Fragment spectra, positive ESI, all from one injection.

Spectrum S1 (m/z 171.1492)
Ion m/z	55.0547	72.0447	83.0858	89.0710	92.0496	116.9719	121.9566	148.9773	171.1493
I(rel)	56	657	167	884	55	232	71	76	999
label	C4H7+	C3H6NO+ (loss of C6H13N)	C6H11+ (loss of C3H8N2O)	C3H9N2O+ (loss of C6H10)	C6H6N+ (loss of C3H13NO)	-	-	-	precursor
Tentatively 3-Cyclohexyl-1,1-dimethylurea, CN(C)C(=O)NC1CCCCC1 (C9H18N2O, [M+H]+). (p = 0.58). Elutes at 7.2 min.
Possible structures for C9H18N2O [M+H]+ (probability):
  3-Cyclohexyl-1,1-dimethylurea, CN(C)C(=O)NC1CCCCC1 58%
  none of these 42%

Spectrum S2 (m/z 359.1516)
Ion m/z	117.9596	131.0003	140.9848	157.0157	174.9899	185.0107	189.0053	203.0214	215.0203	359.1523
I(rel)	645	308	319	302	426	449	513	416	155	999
Reads as metal adduct ion. A better scan would help confirm this. (p = 0.52). Elutes at 7.3 min.

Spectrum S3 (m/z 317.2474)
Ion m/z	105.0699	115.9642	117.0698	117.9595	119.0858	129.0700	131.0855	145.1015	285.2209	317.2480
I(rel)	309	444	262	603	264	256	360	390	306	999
label	C8H9+	-	C9H9+	-	C9H11+	C10H9+	C10H11+	C11H13+	C20H29O+ (loss of CH4O)	precursor
The ion is C21H33O2+. (p = 1.00). Elutes at 7.2 min.

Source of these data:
Species: Mus musculus
Instrument: Q Exactive
Preparation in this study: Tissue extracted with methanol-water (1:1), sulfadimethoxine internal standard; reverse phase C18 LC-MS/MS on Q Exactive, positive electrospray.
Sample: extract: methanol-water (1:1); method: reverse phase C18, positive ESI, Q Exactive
Data set: ABX 3D Mouse Plates 1-16
Keywords: 3DMouse
